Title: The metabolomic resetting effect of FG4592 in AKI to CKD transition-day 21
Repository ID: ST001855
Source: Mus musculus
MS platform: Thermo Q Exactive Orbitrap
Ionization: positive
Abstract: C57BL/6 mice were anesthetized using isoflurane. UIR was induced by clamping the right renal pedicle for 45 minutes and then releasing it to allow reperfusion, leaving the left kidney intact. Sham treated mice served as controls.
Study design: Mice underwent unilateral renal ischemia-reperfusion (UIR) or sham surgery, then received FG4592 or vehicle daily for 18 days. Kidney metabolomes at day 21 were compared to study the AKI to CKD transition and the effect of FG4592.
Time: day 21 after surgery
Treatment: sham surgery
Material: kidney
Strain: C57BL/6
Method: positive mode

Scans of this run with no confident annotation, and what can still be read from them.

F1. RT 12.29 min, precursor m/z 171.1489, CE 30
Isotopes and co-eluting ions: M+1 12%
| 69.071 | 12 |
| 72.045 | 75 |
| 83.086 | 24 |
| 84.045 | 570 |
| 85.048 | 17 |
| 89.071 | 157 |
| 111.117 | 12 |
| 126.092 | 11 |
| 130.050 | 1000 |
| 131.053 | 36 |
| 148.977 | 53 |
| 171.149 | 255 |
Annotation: Best ion formula, uncertain: C9H19N2O+. Some main peaks are unassigned, so the spectrum may be mixed.

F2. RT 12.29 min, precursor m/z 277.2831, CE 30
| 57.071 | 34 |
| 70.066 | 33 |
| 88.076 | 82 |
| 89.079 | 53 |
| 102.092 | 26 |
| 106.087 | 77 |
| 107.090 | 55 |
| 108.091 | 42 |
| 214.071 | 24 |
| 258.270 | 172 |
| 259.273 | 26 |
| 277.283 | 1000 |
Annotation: Low-mass fragments fit 70.066 C4H8N+, 57.071 C4H9+.

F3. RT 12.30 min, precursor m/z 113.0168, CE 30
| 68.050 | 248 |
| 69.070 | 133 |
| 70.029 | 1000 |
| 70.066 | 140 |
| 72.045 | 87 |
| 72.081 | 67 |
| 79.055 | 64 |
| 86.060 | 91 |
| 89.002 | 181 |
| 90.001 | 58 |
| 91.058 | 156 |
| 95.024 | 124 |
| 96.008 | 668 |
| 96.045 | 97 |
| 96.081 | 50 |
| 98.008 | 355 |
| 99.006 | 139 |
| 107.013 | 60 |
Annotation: Unassigned. The spectrum may be mixed.

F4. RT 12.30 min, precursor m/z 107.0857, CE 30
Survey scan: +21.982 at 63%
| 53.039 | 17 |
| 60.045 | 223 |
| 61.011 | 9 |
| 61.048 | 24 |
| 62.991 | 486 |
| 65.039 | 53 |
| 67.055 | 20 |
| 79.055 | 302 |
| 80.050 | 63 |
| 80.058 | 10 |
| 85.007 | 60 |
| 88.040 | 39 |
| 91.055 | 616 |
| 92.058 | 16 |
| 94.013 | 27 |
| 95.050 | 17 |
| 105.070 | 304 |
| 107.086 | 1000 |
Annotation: Composition C8H11+; not identified further.

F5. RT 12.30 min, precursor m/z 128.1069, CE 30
| 55.055 | 189 | C4H7+ loss of C3H7NO
| 57.046 | 110 |
| 57.071 | 95 | C4H9+ loss of C3H5NO
| 69.071 | 420 | C5H9+ loss of C2H5NO
| 73.065 | 123 | C4H9O+ loss of C3H5N
| 77.042 | 115 |
| 82.066 | 1000 | C5H8N+ loss of C2H6O
| 83.061 | 223 |
| 84.045 | 520 | C4H6NO+ loss of C3H8
| 85.007 | 183 |
| 86.061 | 264 | C4H8NO+ loss of C3H6
| 86.097 | 195 | C5H12N+ loss of C2H2O
| 87.045 | 129 |
| 100.076 | 346 | C5H10NO+ loss of C2H4
| 105.073 | 132 |
| 110.060 | 256 |
| 111.117 | 119 |
| 128.107 | 434 | C7H14NO+ precursor
Annotation: Likely formula C7H13NO ([M+H]+, ion C7H14NO+). The spectrum may be mixed.

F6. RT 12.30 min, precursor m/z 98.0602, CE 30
| 53.039 | 41 | C4H5+ loss of CH3NO
| 55.019 | 65 | C3H3O+ loss of C2H5N
| 55.055 | 100 | C4H7+ loss of HNCO
| 56.050 | 65 | C3H6N+ loss of C2H2O
| 57.034 | 39 | C3H5O+ loss of C2H3N
| 57.045 | 44 |
| 57.071 | 71 |
| 68.050 | 29 | C4H6N+ loss of CH2O
| 69.034 | 74 | C4H5O+ loss of CH3N
| 70.029 | 64 | C3H4NO+ loss of C2H4
| 70.066 | 619 | C4H8N+ loss of CO
| 71.050 | 44 | C4H7O+ loss of HCN
| 71.061 | 40 |
| 79.055 | 87 |
| 80.050 | 47 | C5H6N+ loss of H2O
| 81.034 | 36 | C5H5O+ loss of NH3
| 81.070 | 126 |
| 98.060 | 1000 | C5H8NO+ precursor
Annotation: Best ion formula, uncertain: C5H8NO+. The spectrum may be mixed.

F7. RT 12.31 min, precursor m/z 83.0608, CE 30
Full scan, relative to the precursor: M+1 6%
| 55.055 | 56 |
| 56.050 | 1000 | C3H6N+ loss of HCN
| 59.050 | 29 |
| 78.094 | 27 |
| 83.061 | 300 | C4H7N2+ precursor
Annotation: [M+H]+ of C4H6N2; best candidate, uncertain: Fomepizole, Cc1cn[nH]c1. Likely class: Azoles.
Possible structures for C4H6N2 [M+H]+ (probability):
Fomepizole, Cc1cn[nH]c1 (0.53)
4-methylimidazole, Cc1cnc[nH]1 (0.06)
N-methylpyrazole, Cn1cccn1 (0.03)
something else (0.38)

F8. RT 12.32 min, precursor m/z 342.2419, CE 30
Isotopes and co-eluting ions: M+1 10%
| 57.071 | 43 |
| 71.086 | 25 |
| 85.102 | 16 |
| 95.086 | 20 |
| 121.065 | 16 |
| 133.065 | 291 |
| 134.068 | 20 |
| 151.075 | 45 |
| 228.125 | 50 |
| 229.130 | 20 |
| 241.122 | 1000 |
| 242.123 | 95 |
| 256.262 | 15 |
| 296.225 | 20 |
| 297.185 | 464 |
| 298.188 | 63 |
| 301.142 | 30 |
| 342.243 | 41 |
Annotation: Precursor loses C2H7N to 297.185. Ranked ion formulas (unconfirmed): C22H32NO2+ 0.83. If C22H32NO2+: main product ions: 297.185 C20H25O2+, 241.122 C16H17O2+, 151.075 C9H11O2+, 133.065 C9H9O+, 57.071 C4H9+.

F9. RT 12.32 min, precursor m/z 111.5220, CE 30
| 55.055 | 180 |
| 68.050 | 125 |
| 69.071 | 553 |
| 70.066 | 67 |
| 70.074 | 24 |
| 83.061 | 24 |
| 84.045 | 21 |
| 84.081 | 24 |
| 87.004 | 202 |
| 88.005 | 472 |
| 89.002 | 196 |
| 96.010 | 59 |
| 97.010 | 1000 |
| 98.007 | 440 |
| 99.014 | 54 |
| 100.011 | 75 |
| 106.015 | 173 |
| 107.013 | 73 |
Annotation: No annotation. The spectrum may be mixed.

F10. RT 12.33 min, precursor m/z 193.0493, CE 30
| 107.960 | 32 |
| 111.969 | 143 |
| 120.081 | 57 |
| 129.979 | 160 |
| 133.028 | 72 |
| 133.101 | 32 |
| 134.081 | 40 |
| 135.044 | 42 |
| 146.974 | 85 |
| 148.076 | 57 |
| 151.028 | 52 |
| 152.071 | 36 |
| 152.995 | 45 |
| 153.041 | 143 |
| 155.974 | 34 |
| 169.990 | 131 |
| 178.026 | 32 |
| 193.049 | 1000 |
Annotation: Precursor loses C2H4O2 to 133.028.

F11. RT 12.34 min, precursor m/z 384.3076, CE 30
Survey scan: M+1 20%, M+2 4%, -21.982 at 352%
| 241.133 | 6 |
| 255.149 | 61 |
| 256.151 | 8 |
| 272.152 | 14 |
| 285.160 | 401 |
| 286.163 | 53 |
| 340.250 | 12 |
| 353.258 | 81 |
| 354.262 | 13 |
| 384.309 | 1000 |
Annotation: Best ion formula, uncertain: C20H43NNaO4+. Another ion of the same compound would help confirm this.

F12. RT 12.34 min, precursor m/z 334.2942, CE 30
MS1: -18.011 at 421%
| 57.071 | 28 | C4H9+
| 58.066 | 44 | C3H8N+
| 62.061 | 33 | C2H8NO+
| 74.061 | 35 | C3H8NO+
| 81.070 | 39 | C6H9+
| 86.061 | 50 | C4H8NO+
| 88.076 | 38 | C4H10NO+
| 102.092 | 225 | C5H12NO+
| 123.117 | 99 | C9H15+
| 166.108 | 62 | C6H16NO4+
| 227.200 | 104 |
| 242.247 | 287 | C15H32NO+ loss of C3H8O3
| 284.259 | 108 | C17H34NO2+ loss of CH6O2
| 285.261 | 19 |
| 286.274 | 110 | C17H36NO2+ loss of CH4O2
| 302.196 | 43 |
| 316.285 | 21 | C18H38NO3+ loss of H2O
| 334.295 | 1000 | C18H40NO4+ precursor
Annotation: Best ion formula, uncertain: C18H40NO4+.

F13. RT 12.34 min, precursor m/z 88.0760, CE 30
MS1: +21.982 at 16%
| 53.039 | 12 |
| 56.050 | 14 |
| 60.045 | 1000 | C2H6NO+ loss of C2H4
| 61.029 | 15 |
| 61.048 | 13 |
| 70.066 | 58 | C4H8N+ loss of H2O
| 71.013 | 201 |
| 71.050 | 27 |
| 72.045 | 114 | C3H6NO+ loss of CH4
| 72.081 | 10 |
| 72.999 | 18 |
| 88.076 | 337 | C4H10NO+ precursor
Annotation: Likely formula C4H9NO ([M+H]+, ion C4H10NO+).
Possible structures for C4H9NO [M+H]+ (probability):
N-ethylacetamide, CCNC(C)=O (0.37)
Butyramide, CCCC(N)=O (0.08)
something else (0.55)

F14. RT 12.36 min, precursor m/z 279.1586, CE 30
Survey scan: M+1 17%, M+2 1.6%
| 57.071 | 285 | C4H9+
| 149.023 | 1000 | C8H5O3+
| 150.027 | 46 |
| 167.034 | 25 |
Annotation: Tentatively Dibutyl phthalate, CCCCOC(=O)c1ccccc1C(=O)OCCCC or a related isomer (C16H22O4, [M+H]+). Likely class: Benzene and substituted derivatives.
Possible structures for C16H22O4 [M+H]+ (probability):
Dibutyl phthalate, CCCCOC(=O)c1ccccc1C(=O)OCCCC (0.55)
Diisobutyl phthalate, CC(C)COC(=O)c1ccccc1C(=O)OCC(C)C (0.11)
something else (0.34)

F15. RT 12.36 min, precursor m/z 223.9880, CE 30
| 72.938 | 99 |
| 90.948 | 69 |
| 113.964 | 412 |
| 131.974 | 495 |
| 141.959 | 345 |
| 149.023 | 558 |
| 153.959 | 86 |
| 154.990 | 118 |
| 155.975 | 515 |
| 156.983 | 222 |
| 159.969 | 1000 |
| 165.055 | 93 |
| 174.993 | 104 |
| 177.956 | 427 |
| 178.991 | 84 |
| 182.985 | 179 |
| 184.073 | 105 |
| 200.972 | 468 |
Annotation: Reads as inorganic or metal-containing ion.

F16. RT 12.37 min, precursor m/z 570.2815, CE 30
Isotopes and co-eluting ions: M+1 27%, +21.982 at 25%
| 67.055 | 417 | C5H7+
| 79.055 | 375 | C6H7+
| 81.070 | 369 | C6H9+
| 91.055 | 363 | C7H7+
| 93.070 | 534 | C7H9+
| 95.086 | 338 | C7H11+
| 104.107 | 694 | C5H14NO+
| 105.070 | 260 | C8H9+
| 107.086 | 239 | C8H11+
| 117.070 | 149 | C9H9+
| 119.086 | 298 | C9H11+
| 121.101 | 157 | C9H13+
| 131.086 | 209 | C10H11+
| 133.101 | 223 | C10H13+
| 145.101 | 167 | C11H13+
| 184.073 | 1000 | C5H15NO4P+
| 282.260 | 163 |
| 385.273 | 691 |
Annotation: A weak lead: LPS 22:6, C28H44NO9P, [M+H]+. This scan alone may not settle the call.

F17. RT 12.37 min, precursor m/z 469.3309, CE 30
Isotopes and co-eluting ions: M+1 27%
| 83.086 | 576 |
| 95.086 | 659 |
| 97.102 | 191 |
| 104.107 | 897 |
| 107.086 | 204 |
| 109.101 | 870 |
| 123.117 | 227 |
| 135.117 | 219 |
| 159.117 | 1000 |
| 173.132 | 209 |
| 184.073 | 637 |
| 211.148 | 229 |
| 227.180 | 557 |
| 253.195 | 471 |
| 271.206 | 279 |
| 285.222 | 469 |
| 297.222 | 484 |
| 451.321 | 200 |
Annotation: Precursor loses H2O to 451.321. Low-mass fragments fit 173.132 C13H17+, 159.117 C12H15+, 135.117 C10H15+, 123.117 C9H15+, 109.101 C8H13+, 107.086 C8H11+, 104.107 C5H14NO+, 97.102 C7H13+, 95.086 C7H11+, 83.086 C6H11+.

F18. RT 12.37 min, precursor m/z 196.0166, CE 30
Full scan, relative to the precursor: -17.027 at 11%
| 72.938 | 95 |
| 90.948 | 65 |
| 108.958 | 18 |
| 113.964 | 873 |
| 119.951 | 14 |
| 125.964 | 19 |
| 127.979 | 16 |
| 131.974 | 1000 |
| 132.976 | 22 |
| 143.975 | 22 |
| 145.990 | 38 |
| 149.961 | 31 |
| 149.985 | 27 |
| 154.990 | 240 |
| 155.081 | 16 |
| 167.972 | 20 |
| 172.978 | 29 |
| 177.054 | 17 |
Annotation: Reads as inorganic or metal-containing ion.

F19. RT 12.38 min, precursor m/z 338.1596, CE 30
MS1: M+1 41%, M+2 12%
| 57.071 | 60 | C4H9+
| 67.055 | 36 |
| 69.071 | 65 | C5H9+
| 71.086 | 45 | C5H11+
| 81.070 | 72 | C6H9+
| 83.086 | 94 | C6H11+
| 88.022 | 294 |
| 95.086 | 77 | C7H11+
| 97.102 | 70 | C7H13+
| 109.102 | 39 |
| 111.117 | 28 |
| 119.994 | 1000 | C2H2NO5+
| 121.101 | 34 |
| 189.006 | 42 |
| 227.118 | 94 |
| 240.125 | 74 |
| 323.235 | 50 |
| 338.160 | 314 | C17H24NO6+ precursor
Annotation: Best ion formula, uncertain: C17H24NO6+. This spectrum alone may not be enough to confirm it.

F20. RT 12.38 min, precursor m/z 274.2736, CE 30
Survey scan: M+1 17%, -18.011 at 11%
| 57.071 | 9 |
| 70.066 | 7 |
| 88.076 | 20 | C4H10NO+
| 106.086 | 29 | C4H12NO2+
| 212.237 | 358 | C14H30N+ loss of C2H6O2
| 213.241 | 34 |
| 256.263 | 28 | C16H34NO+ loss of H2O
| 274.274 | 1000 | C16H36NO2+ precursor
Annotation: Tentatively Lauryldiethanolamine, CCCCCCCCCCCCN(CCO)CCO or a related isomer (C16H35NO2, [M+H]+). Likely class: Organonitrogen compounds.
Possible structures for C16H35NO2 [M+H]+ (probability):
Lauryldiethanolamine, CCCCCCCCCCCCN(CCO)CCO (0.69)
something else (0.31)

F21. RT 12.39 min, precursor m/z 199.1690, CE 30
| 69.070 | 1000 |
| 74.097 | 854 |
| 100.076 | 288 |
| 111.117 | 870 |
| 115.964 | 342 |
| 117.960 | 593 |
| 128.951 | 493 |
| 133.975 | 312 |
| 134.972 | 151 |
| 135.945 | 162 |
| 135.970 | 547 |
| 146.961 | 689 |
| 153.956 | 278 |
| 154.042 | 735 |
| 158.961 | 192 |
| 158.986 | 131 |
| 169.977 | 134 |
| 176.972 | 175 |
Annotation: Composition C12H23O2+; not identified further. Some main peaks are unassigned, so the spectrum may be mixed. The spectrum may be mixed.

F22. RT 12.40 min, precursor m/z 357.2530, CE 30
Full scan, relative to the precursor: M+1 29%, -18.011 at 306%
| 57.071 | 103 | C4H9+
| 69.071 | 90 | C5H9+
| 81.071 | 101 | C6H9+
| 83.086 | 53 | C6H11+
| 95.086 | 53 | C7H11+
| 102.092 | 87 | C5H12NO+
| 123.117 | 109 | C9H15+
| 159.065 | 104 |
| 184.074 | 180 |
| 200.095 | 133 | C12H12N2O+•
| 213.102 | 229 |
| 216.123 | 146 |
| 244.120 | 1000 | C14H16N2O2+•
| 245.127 | 211 |
| 298.311 | 120 |
| 312.219 | 762 | C20H28N2O+•
| 313.222 | 110 |
| 357.254 | 348 | C22H33N2O2+ precursor
Annotation: Best ion formula, uncertain: C22H33N2O2+. Another ion of the same compound would help confirm this.

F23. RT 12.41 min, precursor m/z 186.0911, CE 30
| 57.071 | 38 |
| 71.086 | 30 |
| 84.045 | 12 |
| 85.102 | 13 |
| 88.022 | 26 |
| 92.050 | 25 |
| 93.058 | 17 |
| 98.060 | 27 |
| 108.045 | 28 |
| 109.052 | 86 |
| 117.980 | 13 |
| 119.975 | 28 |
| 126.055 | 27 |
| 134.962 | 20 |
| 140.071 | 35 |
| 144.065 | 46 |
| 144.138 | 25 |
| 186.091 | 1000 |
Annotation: [M+H]+ of C12H11NO; best candidate, uncertain: 4-Hydroxydiphenylamine, Oc1ccc(Nc2ccccc2)cc1. The spectrum may be mixed.

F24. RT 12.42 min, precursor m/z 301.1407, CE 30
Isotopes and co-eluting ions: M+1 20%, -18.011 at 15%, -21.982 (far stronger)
| 60.045 | 136 |
| 67.055 | 147 | C5H7+
| 69.071 | 215 | C5H9+
| 81.070 | 296 | C6H9+
| 83.086 | 206 | C6H11+
| 95.086 | 373 | C7H11+
| 97.102 | 177 | C7H13+
| 107.086 | 177 | C8H11+
| 109.102 | 410 | C8H13+
| 119.086 | 135 | C9H11+
| 123.117 | 214 | C9H15+
| 128.144 | 142 |
| 133.102 | 161 | C10H13+
| 165.164 | 1000 | C12H21+
| 184.074 | 138 | C9H12O4+•
| 189.164 | 699 | C14H21+
| 207.175 | 315 |
| 301.143 | 180 | C16H22NaO4+ precursor
Annotation: Best ion formula, uncertain: C16H22NaO4+.

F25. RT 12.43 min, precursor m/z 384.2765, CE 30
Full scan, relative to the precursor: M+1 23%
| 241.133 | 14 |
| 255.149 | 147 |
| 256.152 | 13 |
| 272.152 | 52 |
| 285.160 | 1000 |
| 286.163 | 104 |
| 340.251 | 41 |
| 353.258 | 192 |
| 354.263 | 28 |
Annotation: No confident match or formula.
